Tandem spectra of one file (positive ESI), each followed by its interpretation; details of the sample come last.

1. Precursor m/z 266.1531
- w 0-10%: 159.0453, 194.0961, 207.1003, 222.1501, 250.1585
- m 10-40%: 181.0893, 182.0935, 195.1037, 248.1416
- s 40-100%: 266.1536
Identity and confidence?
Ion C18H20NO+, likely [M+H]+ of C18H19NO; structure open. Elutes at 2.7 min.

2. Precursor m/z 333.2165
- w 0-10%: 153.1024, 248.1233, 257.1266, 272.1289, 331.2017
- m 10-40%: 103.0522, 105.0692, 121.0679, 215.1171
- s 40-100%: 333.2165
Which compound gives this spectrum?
Ion C19H29N2O3+, likely [M+H]+ of C19H28N2O3; structure open. Elutes at 2.8 min.

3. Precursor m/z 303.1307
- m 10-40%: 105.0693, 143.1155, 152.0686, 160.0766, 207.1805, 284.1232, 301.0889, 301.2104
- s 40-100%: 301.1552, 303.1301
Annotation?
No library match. Formula: undetermined. Fragments with one fitting formula: 105.0693 C8H9+. Elutes at 2.8 min.

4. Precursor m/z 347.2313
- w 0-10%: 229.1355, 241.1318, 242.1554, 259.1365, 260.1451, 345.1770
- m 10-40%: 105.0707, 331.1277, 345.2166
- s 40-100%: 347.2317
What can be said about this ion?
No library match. Formula: undetermined. Elutes at 2.8 min.

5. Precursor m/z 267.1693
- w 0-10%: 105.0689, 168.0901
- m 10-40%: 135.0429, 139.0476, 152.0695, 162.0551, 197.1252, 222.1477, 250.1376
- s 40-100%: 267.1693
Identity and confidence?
Ion formula probably C14H23N2O3+. Elutes at 2.8 min.

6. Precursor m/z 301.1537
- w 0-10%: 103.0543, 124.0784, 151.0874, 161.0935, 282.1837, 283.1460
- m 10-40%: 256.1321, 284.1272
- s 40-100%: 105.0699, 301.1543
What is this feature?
Ion C17H21N2O3+, likely [M+H]+ of C17H20N2O3; structure open. Estimated probability 0.84. Elutes at 2.8 min.
Fragment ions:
- 103.0543 = C8H7+
- 105.0699 = C8H9+
- 256.1321 = C16H18NO2+ (loss of CH3NO)
- 284.1272 = C17H18NO3+ (loss of NH3)
- 301.1543 = precursor

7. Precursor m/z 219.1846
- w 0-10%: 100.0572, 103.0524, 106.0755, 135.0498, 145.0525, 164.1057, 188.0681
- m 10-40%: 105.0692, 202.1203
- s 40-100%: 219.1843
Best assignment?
The ion is C14H23N2+. A better scan would help confirm this. Elutes at 2.8 min.

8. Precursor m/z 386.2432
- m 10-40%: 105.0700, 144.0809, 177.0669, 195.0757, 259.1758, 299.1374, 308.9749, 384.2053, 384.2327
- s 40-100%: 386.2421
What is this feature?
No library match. Tentative formulas, best first: C22H32N3O3+, score 0.13. Fragments with one fitting formula: 144.0809 C10H10N+, 105.0700 C8H9+. Elutes at 2.8 min.

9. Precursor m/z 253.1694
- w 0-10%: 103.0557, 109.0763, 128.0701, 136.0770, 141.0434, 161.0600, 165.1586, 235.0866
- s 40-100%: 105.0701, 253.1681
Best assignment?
Ion C17H21N2+, likely [M+H]+ of C17H20N2; structure open. Elutes at 2.9 min.

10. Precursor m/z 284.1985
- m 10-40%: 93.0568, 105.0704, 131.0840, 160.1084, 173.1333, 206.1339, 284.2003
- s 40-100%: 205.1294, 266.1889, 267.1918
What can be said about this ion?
Ion formula probably C17H27NNaO+. Elutes at 2.9 min.

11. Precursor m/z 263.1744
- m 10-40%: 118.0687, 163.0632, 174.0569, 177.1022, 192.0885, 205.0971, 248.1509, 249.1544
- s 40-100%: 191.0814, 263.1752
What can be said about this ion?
Ion formula probably C15H23N2O2+. Estimated probability 0.63. Elutes at 2.9 min.
Fragment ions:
- 163.0632 = C9H9NO2+•
- 177.1022 = C10H13N2O+ (loss of C5H10O)
- 191.0814 = C10H11N2O2+ (loss of C5H12)
- 192.0885 = C10H12N2O2+•
- 205.0971 = C11H13N2O2+ (loss of C4H10)
- 248.1509 = C14H20N2O2+•
- 263.1752 = precursor
Candidates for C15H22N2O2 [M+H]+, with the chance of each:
- 2-hexyl-5,6-dimethoxy-1H-benzimidazole, CCCCCCc1nc2cc(OC)c(OC)cc2[nH]1 (0.10)
- something else (0.90)

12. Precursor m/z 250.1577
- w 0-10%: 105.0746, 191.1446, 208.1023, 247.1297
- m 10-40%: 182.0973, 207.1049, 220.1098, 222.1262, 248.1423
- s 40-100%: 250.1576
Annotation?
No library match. Formula: undetermined. Precursor loses C2H4 to 222.1262. Elutes at 2.9 min.

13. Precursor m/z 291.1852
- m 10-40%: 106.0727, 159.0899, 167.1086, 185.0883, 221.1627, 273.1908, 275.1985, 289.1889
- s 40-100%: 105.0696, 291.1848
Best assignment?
Ion formula probably C20H23N2+. Elutes at 3.0 min.

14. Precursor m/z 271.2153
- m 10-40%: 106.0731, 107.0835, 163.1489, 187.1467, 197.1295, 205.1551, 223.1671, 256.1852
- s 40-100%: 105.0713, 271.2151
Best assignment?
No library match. Formula: undetermined. Elutes at 3.0 min.

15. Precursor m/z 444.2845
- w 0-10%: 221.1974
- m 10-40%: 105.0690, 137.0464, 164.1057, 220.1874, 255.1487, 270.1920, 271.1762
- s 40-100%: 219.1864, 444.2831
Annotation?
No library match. Formula: undetermined. Fragments with one fitting formula: 105.0690 C8H9+. Elutes at 3.1 min.

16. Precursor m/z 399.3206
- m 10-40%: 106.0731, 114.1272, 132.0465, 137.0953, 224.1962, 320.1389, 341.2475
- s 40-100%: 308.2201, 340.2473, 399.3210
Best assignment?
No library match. Formula: undetermined. Precursor loses C3H9N to 340.2473. Fragments with one fitting formula: 114.1272 C7H16N+. Elutes at 3.1 min.

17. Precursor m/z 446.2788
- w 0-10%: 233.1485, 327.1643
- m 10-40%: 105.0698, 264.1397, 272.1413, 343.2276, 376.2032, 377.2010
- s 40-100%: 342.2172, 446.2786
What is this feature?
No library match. Formula: undetermined. Fragments with one fitting formula: 105.0698 C8H9+. Elutes at 3.2 min.

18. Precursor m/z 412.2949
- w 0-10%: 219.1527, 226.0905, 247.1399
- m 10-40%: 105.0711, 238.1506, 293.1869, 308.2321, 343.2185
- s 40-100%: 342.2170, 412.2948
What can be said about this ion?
Ion formula probably C25H38N3O2+. Estimated probability 0.69. Elutes at 3.2 min.
Fragment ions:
- 293.1869 = C19H23N3+•
- 308.2321 = C17H30N3O2+
- 342.2170 = C20H28N3O2+ (loss of C5H10)
- 412.2948 = precursor

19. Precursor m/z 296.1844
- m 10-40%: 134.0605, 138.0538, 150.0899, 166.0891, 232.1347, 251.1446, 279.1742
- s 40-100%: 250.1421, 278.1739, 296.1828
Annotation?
Ion formula probably C16H26NO4+. Elutes at 3.3 min.

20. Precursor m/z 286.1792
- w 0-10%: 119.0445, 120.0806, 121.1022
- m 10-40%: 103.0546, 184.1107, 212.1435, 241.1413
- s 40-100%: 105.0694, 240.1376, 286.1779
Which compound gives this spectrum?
Ion C18H24NO2+, likely [M+H]+ of C18H23NO2; structure open. Estimated probability 0.79. Elutes at 3.4 min.
Fragment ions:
- 103.0546 = C8H7+
- 105.0694 = C8H9+
- 120.0806 = C8H10N+
- 184.1107 = C13H14N+
- 212.1435 = C15H18N+ (loss of C3H6O2)
- 240.1376 = C16H18NO+ (loss of C2H6O)
- 286.1779 = precursor

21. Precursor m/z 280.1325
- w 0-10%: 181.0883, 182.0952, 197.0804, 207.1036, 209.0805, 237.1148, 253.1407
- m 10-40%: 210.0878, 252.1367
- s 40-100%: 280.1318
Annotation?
Ion formula probably C18H18NO2+. Elutes at 3.4 min.

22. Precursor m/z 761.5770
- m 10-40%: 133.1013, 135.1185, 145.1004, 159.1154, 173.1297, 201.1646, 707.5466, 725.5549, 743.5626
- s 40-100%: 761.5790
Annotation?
Ion C42H81O11+, likely [M+H]+ of C42H80O11; structure open. Elutes at 3.4 min.

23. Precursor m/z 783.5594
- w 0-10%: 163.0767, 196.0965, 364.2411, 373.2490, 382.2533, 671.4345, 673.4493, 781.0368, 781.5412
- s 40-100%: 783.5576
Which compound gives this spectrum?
Ion formula probably C42H80NaO11+. This ion alone may not settle the call. Elutes at 3.4 min.

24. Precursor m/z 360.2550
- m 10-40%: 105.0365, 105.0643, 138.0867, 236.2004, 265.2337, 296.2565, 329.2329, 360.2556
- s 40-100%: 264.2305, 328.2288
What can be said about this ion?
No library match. Tentative formulas, best first: C19H38NO3S+, score 0.51. Top candidate: [M+H]+ of C19H37NO3S. If C19H38NO3S+: fragments: 328.2288 C18H34NO2S+, 296.2565 C18H34NO2+, 264.2305 C17H30NO+, 236.2004 C15H26NO+, 105.0365 C4H9OS+. Precursor loses CH4O to 328.2288. Elutes at 3.5 min.

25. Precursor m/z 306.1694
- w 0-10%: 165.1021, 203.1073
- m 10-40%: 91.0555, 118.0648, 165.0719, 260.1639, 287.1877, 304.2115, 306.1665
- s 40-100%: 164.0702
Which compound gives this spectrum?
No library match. Tentative formulas, best first: C17H24NO4+, score 0.69. Top candidate: [M+H]+ of C17H23NO4. If C17H24NO4+: assigned ions: 260.1639 C16H22NO2+, 164.0702 C9H10NO2+, 118.0648 C8H8N+. Precursor loses CH2O2 to 260.1639. Elutes at 3.5 min.

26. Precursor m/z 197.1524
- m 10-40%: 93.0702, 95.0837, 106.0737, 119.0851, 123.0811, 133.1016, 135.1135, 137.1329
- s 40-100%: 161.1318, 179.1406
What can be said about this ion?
Ion formula probably C12H21O2+. The call may need more than this one scan. Elutes at 3.8 min.

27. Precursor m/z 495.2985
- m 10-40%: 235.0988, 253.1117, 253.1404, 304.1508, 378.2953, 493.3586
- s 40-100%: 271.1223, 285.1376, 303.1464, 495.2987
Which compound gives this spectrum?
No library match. Formula: undetermined. Elutes at 3.8 min.

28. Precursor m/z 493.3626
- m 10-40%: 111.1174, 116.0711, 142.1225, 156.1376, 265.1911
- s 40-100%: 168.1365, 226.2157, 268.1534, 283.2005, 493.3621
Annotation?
Ion formula probably C28H49N2O5+. Estimated probability 0.51. Elutes at 4.2 min.
Fragment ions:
- 111.1174 = C8H15+
- 116.0711 = C5H10NO2+
- 142.1225 = C8H16NO+
- 156.1376 = C9H18NO+
- 226.2157 = C14H28NO+
- 265.1911 = C15H25N2O2+
- 268.1534 = C14H22NO4+
- 283.2005 = C15H27N2O3+
- 493.3621 = precursor

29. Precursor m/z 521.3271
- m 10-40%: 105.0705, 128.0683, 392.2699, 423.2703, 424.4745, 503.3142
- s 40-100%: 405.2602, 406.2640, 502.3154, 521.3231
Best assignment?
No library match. Formula: undetermined. Precursor loses H2O to 503.3142. Elutes at 4.3 min.

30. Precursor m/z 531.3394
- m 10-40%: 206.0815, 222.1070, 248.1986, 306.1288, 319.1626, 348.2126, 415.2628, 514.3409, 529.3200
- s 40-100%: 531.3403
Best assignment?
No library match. Formula: undetermined. Elutes at 4.3 min.

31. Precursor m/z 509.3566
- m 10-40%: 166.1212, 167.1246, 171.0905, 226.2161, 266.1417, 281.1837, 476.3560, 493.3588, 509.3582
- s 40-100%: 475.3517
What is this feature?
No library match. Formula: undetermined. Fragments with one fitting formula: 171.0905 C11H11N2+. Elutes at 4.3 min.

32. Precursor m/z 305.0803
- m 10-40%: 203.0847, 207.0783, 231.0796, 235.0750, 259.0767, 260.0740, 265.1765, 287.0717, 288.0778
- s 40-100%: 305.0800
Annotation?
Ion C19H13O4+, likely [M+H]+ of C19H12O4; structure open. Elutes at 4.4 min.

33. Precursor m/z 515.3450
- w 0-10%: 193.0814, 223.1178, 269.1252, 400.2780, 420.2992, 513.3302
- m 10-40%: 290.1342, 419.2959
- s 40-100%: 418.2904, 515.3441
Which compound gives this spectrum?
Ion formula probably C28H48N2NaO5+. Estimated probability 0.58. Elutes at 4.4 min.
Fragment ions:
- 193.0814 = C6H13N2O5+
- 269.1252 = C14H18N2NaO2+
- 290.1342 = C14H21NNaO4+
- 418.2904 = C23H41NNaO4+ (loss of C5H7NO)
- 515.3441 = precursor

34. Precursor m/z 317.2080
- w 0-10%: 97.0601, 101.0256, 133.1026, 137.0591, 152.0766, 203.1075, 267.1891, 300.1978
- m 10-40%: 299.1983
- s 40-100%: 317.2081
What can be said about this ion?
Ion formula probably C18H30NaO3+. Elutes at 4.5 min.

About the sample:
Sample origin: Alcyonacea (coral)
MS platform: maXis 4G
Preparation in this study: Extracts analysed on a maXis 4G Q-TOF mass spectrometer.
Study design: Extracts of coral samples and some cyanobacterial collections were profiled by LC-MS/MS for a GNPS molecular networking survey.
Sample metadata: method: maXis 4G, LC-MS/MS; material: coral extract
Project: SIO coral
